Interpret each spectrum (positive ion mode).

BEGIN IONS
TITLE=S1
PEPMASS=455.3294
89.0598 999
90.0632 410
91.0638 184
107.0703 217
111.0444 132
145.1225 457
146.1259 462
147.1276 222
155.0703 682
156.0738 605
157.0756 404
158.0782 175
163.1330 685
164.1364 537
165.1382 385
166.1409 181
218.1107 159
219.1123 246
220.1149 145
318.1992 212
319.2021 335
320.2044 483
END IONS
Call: Low-mass fragments fit 163.1330 C8H19O3+, 155.0703 C8H11O3+, 145.1225 C8H17O2+, 111.0444 C6H7O2+, 107.0703 C4H11O3+, 89.0598 C4H9O2+. Often a marker: 89.0598 (polyethylene glycol unit); isomers are possible. It comes off at 622 s.

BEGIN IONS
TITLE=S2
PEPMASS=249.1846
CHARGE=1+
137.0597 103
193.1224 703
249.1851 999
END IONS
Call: [M+H]+ of C16H24O2, probably 3',5'-Bis(tert-butyl)-4'-hydroxyacetophenone, CC(=O)c1cc(C(C)(C)C)c(O)c(C(C)(C)C)c1. (p = 0.86). It comes off at 620 s.
Peak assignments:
137.0597: C8H9O2+ (C8H16 lost)
193.1224: C12H17O2+ (C4H8 lost)
249.1851: C16H25O2+ (precursor)
Structure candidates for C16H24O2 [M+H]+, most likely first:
3',5'-Bis(tert-butyl)-4'-hydroxyacetophenone, CC(=O)c1cc(C(C)(C)C)c(O)c(C(C)(C)C)c1, p=0.86
1-(3,5-dibutyl-4-hydroxyphenyl)ethanone, CCCCc1cc(C(C)=O)cc(CCCC)c1O, p=0.04
something else, p=0.10

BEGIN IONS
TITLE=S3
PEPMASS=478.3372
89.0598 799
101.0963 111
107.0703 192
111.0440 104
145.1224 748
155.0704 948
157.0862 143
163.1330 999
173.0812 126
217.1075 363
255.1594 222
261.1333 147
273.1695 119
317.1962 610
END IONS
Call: Ion C24H48NO8+, likely [M+NH4]+ of C24H44O8; structure open. (p = 0.87). It comes off at 622 s.
Peak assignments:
89.0598: C4H9O2+
101.0963: C6H13O+
107.0703: C4H11O3+
111.0440: C6H7O2+
145.1224: C8H17O2+
155.0704: C8H11O3+
157.0862: C8H13O3+
163.1330: C8H19O3+
173.0812: C8H13O4+
217.1075: C10H17O5+
255.1594: C14H23O4+
261.1333: C12H21O6+
273.1695: C14H25O5+
317.1962: C16H29O6+ (C8H19NO2 lost)

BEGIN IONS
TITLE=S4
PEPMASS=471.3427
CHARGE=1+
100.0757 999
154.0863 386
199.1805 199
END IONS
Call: Ion formula probably C25H47N2O6+. This ion alone may not settle the call. (p = 0.77). It comes off at 619 s.
Peak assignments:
100.0757: C5H10NO+
154.0863: C8H12NO2+
199.1805: C11H23N2O+

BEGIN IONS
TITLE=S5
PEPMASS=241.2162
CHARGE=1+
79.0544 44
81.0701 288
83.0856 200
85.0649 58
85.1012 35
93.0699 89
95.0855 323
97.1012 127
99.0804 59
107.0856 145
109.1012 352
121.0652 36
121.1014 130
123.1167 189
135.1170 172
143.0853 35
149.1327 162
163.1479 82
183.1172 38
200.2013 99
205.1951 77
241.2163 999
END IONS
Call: Ion C15H29O2+, likely [M+H]+ of C15H28O2; structure open. (p = 0.88). It comes off at 620 s.
Peak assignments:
79.0544: C6H7+ (C9H22O2 lost)
81.0701: C6H9+ (C9H20O2 lost)
83.0856: C6H11+ (C9H18O2 lost)
85.0649: C5H9O+ (C10H20O lost)
85.1012: C6H13+ (C9H16O2 lost)
93.0699: C7H9+ (C8H20O2 lost)
95.0855: C7H11+ (C8H18O2 lost)
97.1012: C7H13+ (C8H16O2 lost)
99.0804: C6H11O+ (C9H18O lost)
107.0856: C8H11+ (C7H18O2 lost)
109.1012: C8H13+ (C7H16O2 lost)
121.1014: C9H13+ (C6H16O2 lost)
123.1167: C9H15+ (C6H14O2 lost)
163.1479: C12H19+ (C3H10O2 lost)
205.1951: C15H25+ (2 H2O lost)
241.2163: C15H29O2+ (precursor)

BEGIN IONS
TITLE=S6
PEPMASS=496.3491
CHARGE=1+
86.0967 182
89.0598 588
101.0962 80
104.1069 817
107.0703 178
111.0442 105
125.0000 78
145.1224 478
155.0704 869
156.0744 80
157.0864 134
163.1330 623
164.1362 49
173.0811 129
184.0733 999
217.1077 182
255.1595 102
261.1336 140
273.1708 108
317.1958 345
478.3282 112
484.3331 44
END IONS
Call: Low-mass fragments fit 173.0811 C8H13O4+, 163.1330 C8H19O3+, 157.0864 C8H13O3+, 155.0704 C8H11O3+, 145.1224 C8H17O2+, 111.0442 C6H7O2+, 107.0703 C4H11O3+, 104.1069 C5H14NO+, 101.0962 C6H13O+, 89.0598 C4H9O2+, 86.0967 C5H12N+. Often a marker: 104.1069 (choline), 89.0598 (polyethylene glycol unit); isomers are possible. It comes off at 620 s.

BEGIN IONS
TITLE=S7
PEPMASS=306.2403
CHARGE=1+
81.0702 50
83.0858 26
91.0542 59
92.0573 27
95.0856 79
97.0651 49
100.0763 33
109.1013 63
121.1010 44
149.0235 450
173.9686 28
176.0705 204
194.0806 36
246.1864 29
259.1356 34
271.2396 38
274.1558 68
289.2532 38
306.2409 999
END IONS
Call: Ion formula C17H33NNaO2+; adduct and structure open. This ion alone may not settle the call. It comes off at 619 s.

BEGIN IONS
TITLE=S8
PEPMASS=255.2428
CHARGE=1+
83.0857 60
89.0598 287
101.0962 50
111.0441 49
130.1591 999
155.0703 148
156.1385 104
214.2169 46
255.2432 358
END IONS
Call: Ion C15H31N2O+, likely [M+H]+ of C15H30N2O; structure open. (p = 0.75). It comes off at 620 s.
Peak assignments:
83.0857: C6H11+ (C9H20N2O lost)
101.0962: C6H13O+ (C9H18N2 lost)
130.1591: C8H20N+ (C7H11NO lost)
156.1385: C9H18NO+ (C6H13N lost)
214.2169: C13H28NO+ (C2H3N lost)
255.2432: C15H31N2O+ (precursor)

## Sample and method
Source given for the study: environmental samples
Acquired on: Q Exactive
Material: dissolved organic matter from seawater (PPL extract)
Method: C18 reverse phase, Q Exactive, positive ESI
Extract: solid phase extraction (PPL), methanol
Data set: Lab ETNP 2017 and 2018
Tags: DOM, marine metabolomes
Accession: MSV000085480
